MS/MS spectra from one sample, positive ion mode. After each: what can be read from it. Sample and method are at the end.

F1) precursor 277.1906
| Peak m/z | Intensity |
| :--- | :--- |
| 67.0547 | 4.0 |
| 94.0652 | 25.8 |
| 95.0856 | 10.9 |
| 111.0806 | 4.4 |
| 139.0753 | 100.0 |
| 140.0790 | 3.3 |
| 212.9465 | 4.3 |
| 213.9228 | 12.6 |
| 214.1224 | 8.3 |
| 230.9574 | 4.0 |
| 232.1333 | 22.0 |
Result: Mass differences fit C2H7N to 232.1333. Formula candidates: C16H25N2O2+ (62% of fragment height). Top candidate: [M+H]+ of C16H24N2O2. Assuming C16H25N2O2+: assigned ions: 232.1333 C14H18NO2+, 214.1224 C14H16NO+, 139.0753 C8H11O2+, 111.0806 C7H11O+, 95.0856 C7H11+, 94.0652 C6H8N+, 67.0547 C5H7+. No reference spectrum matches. RT 4.2 min.

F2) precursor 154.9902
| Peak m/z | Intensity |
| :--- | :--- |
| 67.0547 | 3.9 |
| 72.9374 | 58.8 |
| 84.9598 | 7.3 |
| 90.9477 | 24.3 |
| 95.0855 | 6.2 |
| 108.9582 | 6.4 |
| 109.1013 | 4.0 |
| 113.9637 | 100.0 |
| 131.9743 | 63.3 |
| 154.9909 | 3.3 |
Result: Reads as inorganic or metal-containing ion. Estimated probability 0.80. RT 4.3 min.

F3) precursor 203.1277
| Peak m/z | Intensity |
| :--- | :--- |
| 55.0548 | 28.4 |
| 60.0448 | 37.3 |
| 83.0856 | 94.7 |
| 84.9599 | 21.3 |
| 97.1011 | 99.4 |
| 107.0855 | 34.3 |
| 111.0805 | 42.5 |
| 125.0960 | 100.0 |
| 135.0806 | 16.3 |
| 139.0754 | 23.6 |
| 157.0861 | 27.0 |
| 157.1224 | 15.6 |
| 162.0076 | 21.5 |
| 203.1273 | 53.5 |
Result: Tentatively Sebacic acid, O=C(O)CCCCCCCCC(=O)O or a related isomer (C10H18O4, [M+H]+). Estimated probability 0.67. RT 4.1 min.
Annotated peaks: 55.0548: C4H7+; 83.0856: C6H11+; 97.1011: C7H13+; 107.0855: C8H11+ loss of C2H8O4; 111.0805: C7H11O+ loss of C3H8O3; 125.0960: C8H13O+ loss of C2H6O3; 135.0806: C9H11O+ loss of CH8O3; 139.0754: C8H11O2+ loss of C2H8O2; 157.0861: C8H13O3+ loss of C2H6O; 157.1224: C9H17O2+ loss of CH2O2; 203.1273: C10H19O4+ (precursor)
Possible structures for C10H18O4 [M+H]+ (probability): COC(=O)CCCCCCCC(=O)O, p=0.30; Sebacic acid, O=C(O)CCCCCCCCC(=O)O, p=0.25; something else, p=0.45

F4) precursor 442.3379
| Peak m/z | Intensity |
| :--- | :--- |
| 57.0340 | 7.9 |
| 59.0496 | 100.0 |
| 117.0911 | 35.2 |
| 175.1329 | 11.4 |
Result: Likely PPG (7), CC(O)COC(C)COC(C)COC(C)COC(C)COC(C)COC(C)CO (C21H44O8, [M+NH4]+). Likely class: Organooxygen compounds. Estimated probability 0.85. RT 4.2 min.
Annotated peaks: 57.0340: C3H5O+; 59.0496: C3H7O+; 117.0911: C6H13O2+; 175.1329: C9H19O3+
Possible structures for C21H44O8 [M+NH4]+ (probability): PPG (7), CC(O)COC(C)COC(C)COC(C)COC(C)COC(C)COC(C)CO, p=0.85; CC(O)COCC(C)OCC(C)OCC(C)OCC(C)OCC(C)OCC(C)O, p=0.03; something else, p=0.12

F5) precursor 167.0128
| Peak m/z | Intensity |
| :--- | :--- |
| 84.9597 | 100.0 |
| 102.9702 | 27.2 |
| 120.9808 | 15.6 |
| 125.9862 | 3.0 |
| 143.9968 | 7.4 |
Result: Reads as inorganic or metal-containing ion. Estimated probability 0.80. RT 4.3 min.

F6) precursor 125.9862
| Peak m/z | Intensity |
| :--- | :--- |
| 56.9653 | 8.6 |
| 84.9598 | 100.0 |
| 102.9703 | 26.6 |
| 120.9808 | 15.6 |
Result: Likely calcium adduct ion: CaC3H4NO2+. Estimated probability 0.65. RT 4.3 min.

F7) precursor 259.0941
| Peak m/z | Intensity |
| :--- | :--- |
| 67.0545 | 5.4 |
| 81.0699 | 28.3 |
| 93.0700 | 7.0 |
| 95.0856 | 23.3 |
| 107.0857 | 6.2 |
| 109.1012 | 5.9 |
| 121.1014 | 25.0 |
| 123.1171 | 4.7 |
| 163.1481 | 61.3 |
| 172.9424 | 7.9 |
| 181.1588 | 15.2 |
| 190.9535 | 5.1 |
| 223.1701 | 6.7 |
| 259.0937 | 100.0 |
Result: Ion formula C13H16NaO4+; adduct and structure open. Another ion of the same compound would help confirm this. RT 4.1 min.

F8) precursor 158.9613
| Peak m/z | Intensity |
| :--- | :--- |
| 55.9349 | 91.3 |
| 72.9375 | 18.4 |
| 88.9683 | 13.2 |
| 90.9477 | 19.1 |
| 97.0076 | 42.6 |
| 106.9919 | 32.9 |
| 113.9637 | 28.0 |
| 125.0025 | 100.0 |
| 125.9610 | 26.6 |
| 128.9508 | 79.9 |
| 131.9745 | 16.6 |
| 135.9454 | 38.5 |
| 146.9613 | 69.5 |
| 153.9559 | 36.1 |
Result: Reads as inorganic or metal-containing ion. Estimated probability 0.80. RT 4.2 min.

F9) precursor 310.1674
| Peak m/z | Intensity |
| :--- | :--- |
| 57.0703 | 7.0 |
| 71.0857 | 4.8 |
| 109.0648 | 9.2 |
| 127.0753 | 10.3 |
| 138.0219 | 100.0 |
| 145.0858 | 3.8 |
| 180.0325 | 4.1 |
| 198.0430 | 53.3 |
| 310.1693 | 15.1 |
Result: Formula candidates: C13H28NO5S+ (92% of fragment height); C16H25ClN3O+ (72% of fragment height). Top candidate: [M+H]+ of C13H27NO5S. Assuming C13H28NO5S+: fragments: 198.0430 C5H12NO5S+, 180.0325 C5H10NO4S+, 138.0219 C3H8NO3S+, 127.0753 C7H11O2+, 109.0648 C7H9O+, 71.0857 C5H11+, 57.0703 C4H9+. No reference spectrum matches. RT 4.1 min.

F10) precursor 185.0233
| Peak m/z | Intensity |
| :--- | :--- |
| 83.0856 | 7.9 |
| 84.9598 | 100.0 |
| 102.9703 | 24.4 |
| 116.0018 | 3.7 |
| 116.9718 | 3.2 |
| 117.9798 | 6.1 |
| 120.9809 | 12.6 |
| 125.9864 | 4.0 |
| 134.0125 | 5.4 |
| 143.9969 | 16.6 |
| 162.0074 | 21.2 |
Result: Likely calcium adduct ion: CaC5H9N2O3+. Estimated probability 0.93. RT 4.1 min.

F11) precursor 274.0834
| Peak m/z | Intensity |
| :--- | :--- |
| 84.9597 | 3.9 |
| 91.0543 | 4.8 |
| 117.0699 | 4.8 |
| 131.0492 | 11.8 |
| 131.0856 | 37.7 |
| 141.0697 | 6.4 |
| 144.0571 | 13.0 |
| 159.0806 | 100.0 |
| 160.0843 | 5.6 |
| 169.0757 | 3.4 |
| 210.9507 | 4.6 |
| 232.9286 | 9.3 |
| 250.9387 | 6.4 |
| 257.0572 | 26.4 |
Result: Ion formula probably C11H17NO5P+. Estimated probability 0.63. RT 4.1 min.
Annotated peaks: 91.0543: C7H7+; 117.0699: C9H9+; 131.0492: C9H7O+; 131.0856: C10H11+; 141.0697: C11H9+; 257.0572: C11H14O5P+ loss of NH3

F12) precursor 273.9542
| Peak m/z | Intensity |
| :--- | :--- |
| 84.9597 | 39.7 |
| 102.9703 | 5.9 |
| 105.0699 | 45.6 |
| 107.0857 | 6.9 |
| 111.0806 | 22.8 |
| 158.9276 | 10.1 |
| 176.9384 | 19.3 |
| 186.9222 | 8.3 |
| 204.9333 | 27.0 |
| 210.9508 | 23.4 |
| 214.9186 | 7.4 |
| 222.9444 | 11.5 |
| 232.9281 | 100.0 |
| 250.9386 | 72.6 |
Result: Reads as inorganic or metal-containing ion. Estimated probability 0.80. RT 4.3 min.

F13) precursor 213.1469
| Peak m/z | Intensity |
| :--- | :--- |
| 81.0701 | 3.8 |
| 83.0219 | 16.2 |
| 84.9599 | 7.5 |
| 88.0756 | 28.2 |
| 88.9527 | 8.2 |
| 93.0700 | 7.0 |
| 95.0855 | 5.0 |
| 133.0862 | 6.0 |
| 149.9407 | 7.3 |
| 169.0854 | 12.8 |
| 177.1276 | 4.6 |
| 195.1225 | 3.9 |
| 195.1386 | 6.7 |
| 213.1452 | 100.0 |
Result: Low-mass fragments fit 133.0862 C6H13O3+, 95.0855 C7H11+, 93.0700 C7H9+, 81.0701 C6H9+. Often a marker: 133.0862 (polyethylene glycol unit); isomers are possible. No formula scored well. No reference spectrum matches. RT 4.0 min.

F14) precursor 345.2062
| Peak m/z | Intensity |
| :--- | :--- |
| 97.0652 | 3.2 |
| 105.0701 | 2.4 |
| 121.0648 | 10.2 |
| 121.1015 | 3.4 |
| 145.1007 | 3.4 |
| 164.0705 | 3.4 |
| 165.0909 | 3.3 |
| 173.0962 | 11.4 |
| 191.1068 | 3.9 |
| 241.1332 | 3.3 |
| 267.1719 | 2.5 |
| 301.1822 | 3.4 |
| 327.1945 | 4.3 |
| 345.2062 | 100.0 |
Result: Likely formula C21H28O4 ([M+H]+, ion C21H29O4+). Likely class: Steroids and steroid derivatives. Estimated probability 0.79. RT 4.2 min.
Annotated peaks: 97.0652: C6H9O+; 105.0701: C8H9+; 121.0648: C8H9O+; 121.1015: C9H13+; 145.1007: C11H13+; 165.0909: C10H13O2+; 173.0962: C12H13O+; 191.1068: C12H15O2+; 327.1945: C21H27O3+ loss of H2O; 345.2062: C21H29O4+ (precursor)
Possible structures for C21H28O4 [M+H]+ (probability): 21-hydroxypregn-4-ene-3,11,20-trione, CC12CCC(=O)C=C1CCC1C2C(=O)CC2(C)C(C(=O)CO)CCC12, p=0.22; Anecortave, CC12CCC(=O)C=C1CCC1C2=CCC2(C)C1CCC2(O)C(=O)CO, p=0.15; 21-Deoxycortisone, CC(=O)C1(O)CCC2C3CCC4=CC(=O)CCC4(C)C3C(=O)CC21C, p=0.10; Deprodone, CC(=O)C1(O)CCC2C3CCC4=CC(=O)C=CC4(C)C3C(O)CC21C, p=0.06; CC12C=CC(=O)CC1=CCC1C2CCC2(C)C1CCC2(O)C(=O)CO, p=0.04; something else, p=0.43

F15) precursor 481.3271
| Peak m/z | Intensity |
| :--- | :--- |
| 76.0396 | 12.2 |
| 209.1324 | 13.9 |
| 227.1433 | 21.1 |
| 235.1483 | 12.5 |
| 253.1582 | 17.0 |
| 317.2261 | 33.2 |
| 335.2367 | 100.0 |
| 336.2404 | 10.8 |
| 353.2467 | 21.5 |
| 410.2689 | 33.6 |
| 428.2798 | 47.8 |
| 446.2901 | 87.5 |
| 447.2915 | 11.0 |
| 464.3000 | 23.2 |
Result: Tentatively 7-oxo-glycodeoxycholate, CC(CCC(=O)NCC(=O)O)C1CCC2C3C(=O)CC4CC(O)CCC4(C)C3CC(O)C12C (C26H41NO6, [M+NH4]+). Likely class: Steroids and steroid derivatives. Estimated probability 0.61. RT 4.2 min.
Annotated peaks: 76.0396: C2H6NO2+; 209.1324: C16H17+; 227.1433: C16H19O+; 235.1483: C18H19+; 253.1582: C18H21O+; 317.2261: C24H29+; 335.2367: C24H31O+; 353.2467: C24H33O2+; 410.2689: C26H36NO3+ loss of H9NO3; 428.2798: C26H38NO4+ loss of 2 H2O + NH3; 446.2901: C26H40NO5+ loss of H2O + NH3; 464.3000: C26H42NO6+ loss of NH3
Possible structures for C26H41NO6 [M+NH4]+ (probability): 7-oxo-glycodeoxycholate, CC(CCC(=O)NCC(=O)O)C1CCC2C3C(=O)CC4CC(O)CCC4(C)C3CC(O)C12C, p=0.61; something else, p=0.39

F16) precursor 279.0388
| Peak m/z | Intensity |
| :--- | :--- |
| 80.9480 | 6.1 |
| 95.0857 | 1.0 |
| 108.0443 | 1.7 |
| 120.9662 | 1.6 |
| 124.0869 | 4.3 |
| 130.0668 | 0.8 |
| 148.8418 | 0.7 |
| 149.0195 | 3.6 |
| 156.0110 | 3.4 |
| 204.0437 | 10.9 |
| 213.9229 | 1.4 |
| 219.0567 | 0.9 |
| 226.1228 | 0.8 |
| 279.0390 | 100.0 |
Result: Low-mass fragments fit 124.0869 C6H10N3+, 108.0443 C6H6NO+. No formula scored well. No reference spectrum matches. RT 4.1 min.

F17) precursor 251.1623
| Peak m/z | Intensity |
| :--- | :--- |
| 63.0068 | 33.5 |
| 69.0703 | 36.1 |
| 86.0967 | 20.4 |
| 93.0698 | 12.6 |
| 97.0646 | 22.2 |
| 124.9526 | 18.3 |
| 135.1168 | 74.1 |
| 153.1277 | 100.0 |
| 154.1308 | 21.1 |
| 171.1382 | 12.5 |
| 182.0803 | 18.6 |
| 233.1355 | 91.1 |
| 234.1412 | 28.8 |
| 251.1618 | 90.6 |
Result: Low-mass fragments fit 171.1382 C10H19O2+, 153.1277 C10H17O+, 135.1168 C10H15+, 97.0646 C6H9O+, 93.0698 C7H9+, 86.0967 C5H12N+, 69.0703 C5H9+. Often a marker: 86.0967 (leucine or isoleucine immonium); isomers are possible. No formula scored well. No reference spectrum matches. RT 4.1 min.

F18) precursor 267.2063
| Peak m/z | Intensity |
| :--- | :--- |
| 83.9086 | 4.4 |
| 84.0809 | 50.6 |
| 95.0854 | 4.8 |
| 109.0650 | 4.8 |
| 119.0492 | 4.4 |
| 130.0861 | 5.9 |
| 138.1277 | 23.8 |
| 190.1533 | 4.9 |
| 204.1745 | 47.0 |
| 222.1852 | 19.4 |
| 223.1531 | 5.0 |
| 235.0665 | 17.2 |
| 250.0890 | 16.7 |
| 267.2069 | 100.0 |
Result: Tentatively 2-amino-6-(2-pentylpyrrol-1-yl)hexanoic acid, CCCCCc1cccn1CCCCC(N)C(=O)O (C15H26N2O2, [M+H]+). Likely class: Carboxylic acids and derivatives. Estimated probability 0.61. RT 4.2 min.
Annotated peaks: 84.0809: C5H10N+; 95.0854: C7H11+; 109.0650: C7H9O+; 119.0492: C8H7O+; 130.0861: C6H12NO2+; 138.1277: C9H16N+; 204.1745: C14H22N+ loss of CH5NO2; 222.1852: C14H24NO+ loss of CH3NO; 267.2069: C15H27N2O2+ (precursor)
Possible structures for C15H26N2O2 [M+H]+ (probability): 2-amino-6-(2-pentylpyrrol-1-yl)hexanoic acid, CCCCCc1cccn1CCCCC(N)C(=O)O, p=0.61; CCCC=CCC=CC=NCCCCC(N)C(=O)O (in silico), p=0.03; something else, p=0.36

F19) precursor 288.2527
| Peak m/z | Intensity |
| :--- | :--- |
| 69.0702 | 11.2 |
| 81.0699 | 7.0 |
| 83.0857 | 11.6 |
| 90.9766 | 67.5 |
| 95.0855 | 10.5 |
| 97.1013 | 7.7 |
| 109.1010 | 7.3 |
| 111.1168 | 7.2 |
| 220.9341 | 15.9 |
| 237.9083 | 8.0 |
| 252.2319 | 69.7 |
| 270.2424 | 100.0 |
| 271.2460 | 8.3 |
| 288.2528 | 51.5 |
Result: Likely formula C16H33NO3 ([M+H]+, ion C16H34NO3+). A better scan would help confirm this. Estimated probability 0.85. RT 4.2 min.
Annotated peaks: 69.0702: C5H9+; 81.0699: C6H9+; 83.0857: C6H11+; 95.0855: C7H11+; 97.1013: C7H13+; 109.1010: C8H13+; 111.1168: C8H15+; 252.2319: C16H30NO+ loss of 2 H2O; 270.2424: C16H32NO2+ loss of H2O; 288.2528: C16H34NO3+ (precursor)

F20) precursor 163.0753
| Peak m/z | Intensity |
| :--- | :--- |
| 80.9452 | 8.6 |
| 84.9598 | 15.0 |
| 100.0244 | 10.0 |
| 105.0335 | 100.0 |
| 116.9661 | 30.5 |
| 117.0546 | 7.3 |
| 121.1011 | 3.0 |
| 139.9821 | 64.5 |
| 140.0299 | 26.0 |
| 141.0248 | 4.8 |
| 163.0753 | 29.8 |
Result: Ion formula C10H11O2+; adduct and structure open. Much of the strong signal is not assigned to this ion. RT 4.2 min.

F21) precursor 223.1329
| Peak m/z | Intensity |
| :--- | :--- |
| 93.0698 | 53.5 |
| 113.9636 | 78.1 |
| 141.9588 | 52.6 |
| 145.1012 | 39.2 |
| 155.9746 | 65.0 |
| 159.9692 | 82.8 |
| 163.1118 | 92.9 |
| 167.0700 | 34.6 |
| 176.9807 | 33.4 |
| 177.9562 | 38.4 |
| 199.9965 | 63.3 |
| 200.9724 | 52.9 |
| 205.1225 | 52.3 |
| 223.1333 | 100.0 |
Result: Likely formula C13H18O3 ([M+H]+, ion C13H19O3+). RT 4.1 min.

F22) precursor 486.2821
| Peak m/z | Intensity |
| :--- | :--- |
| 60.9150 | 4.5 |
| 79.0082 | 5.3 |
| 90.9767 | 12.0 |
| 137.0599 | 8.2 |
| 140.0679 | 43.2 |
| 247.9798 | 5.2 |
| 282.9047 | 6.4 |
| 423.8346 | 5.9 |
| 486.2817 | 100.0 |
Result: Likely formula C26H41NO6 ([M+Na]+, ion C26H41NNaO6+). Likely class: Steroids and steroid derivatives. A better scan would help confirm this. Estimated probability 0.88. RT 4.2 min.
Annotated peaks: 137.0599: C8H9O2+; 140.0679: C5H11NNaO2+; 486.2817: C26H41NNaO6+ (precursor)

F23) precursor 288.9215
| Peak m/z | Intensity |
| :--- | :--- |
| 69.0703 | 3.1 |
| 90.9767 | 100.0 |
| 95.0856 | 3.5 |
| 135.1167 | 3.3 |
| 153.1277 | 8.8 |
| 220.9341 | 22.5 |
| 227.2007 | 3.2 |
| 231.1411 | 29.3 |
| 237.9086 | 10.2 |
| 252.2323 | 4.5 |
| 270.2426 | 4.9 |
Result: Reads as inorganic or metal-containing ion. A better scan would help confirm this. Estimated probability 0.78. RT 4.1 min.

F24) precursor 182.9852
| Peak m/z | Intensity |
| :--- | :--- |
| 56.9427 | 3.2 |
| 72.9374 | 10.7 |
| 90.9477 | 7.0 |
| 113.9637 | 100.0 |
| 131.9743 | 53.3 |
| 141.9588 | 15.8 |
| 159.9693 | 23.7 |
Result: Reads as inorganic or metal-containing ion. Estimated probability 0.80. RT 4.3 min.

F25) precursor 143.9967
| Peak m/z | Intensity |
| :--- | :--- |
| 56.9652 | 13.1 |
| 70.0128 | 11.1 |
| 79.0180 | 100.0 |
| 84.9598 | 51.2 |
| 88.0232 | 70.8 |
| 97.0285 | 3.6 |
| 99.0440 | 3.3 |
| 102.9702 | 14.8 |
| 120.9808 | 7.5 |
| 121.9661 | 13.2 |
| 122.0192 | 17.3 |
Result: Reads as inorganic or metal-containing ion. A better scan would help confirm this. Estimated probability 0.78. RT 4.3 min.

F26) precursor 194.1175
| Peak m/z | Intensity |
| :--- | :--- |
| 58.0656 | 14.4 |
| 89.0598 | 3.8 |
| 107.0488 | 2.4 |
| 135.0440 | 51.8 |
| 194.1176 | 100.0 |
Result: Tentatively (4-carboxyphenyl)methyl-trimethylazanium, C[N+](C)(C)Cc1ccc(C(=O)O)cc1 (C11H16NO2, [M]+). Estimated probability 0.57. RT 4.1 min.
Annotated peaks: 58.0656: C3H8N+; 107.0488: C7H7O+ loss of C4H9NO; 135.0440: C8H7O2+ loss of C3H9N; 194.1176: C11H16NO2+ (precursor)
Possible structures for C11H16NO2 [M]+ (probability): (4-carboxyphenyl)methyl-trimethylazanium, C[N+](C)(C)Cc1ccc(C(=O)O)cc1, p=0.57; (3-carboxyphenyl)methyl-trimethylazanium, C[N+](C)(C)Cc1cccc(C(=O)O)c1, p=0.06; something else, p=0.37

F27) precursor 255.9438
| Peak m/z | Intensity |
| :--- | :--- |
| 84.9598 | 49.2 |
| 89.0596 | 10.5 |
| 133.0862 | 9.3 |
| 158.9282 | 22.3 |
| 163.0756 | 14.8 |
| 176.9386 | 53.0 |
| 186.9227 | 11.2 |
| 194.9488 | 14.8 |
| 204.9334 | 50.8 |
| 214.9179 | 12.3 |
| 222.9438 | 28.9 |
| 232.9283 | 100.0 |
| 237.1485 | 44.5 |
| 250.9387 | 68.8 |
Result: Reads as inorganic or metal-containing ion. Estimated probability 0.80. RT 4.2 min.

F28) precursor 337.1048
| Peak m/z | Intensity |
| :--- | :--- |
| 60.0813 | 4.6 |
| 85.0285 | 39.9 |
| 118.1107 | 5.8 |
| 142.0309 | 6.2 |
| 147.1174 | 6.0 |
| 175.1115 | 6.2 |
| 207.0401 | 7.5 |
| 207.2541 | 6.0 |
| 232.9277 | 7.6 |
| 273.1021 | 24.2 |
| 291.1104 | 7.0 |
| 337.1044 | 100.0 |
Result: Ion formula C18H18NaO5+; adduct and structure open. Another ion of the same compound would help confirm this. RT 4.1 min.

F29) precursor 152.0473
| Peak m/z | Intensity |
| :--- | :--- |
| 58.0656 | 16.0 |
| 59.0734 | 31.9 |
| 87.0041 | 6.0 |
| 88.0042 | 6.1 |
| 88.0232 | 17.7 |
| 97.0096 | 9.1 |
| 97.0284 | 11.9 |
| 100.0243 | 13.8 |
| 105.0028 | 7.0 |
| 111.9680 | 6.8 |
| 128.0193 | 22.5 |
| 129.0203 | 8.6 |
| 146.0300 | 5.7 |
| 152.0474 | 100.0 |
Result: Ion formula probably C6H11KNO+. Another ion of the same compound would help confirm this. RT 4.1 min.
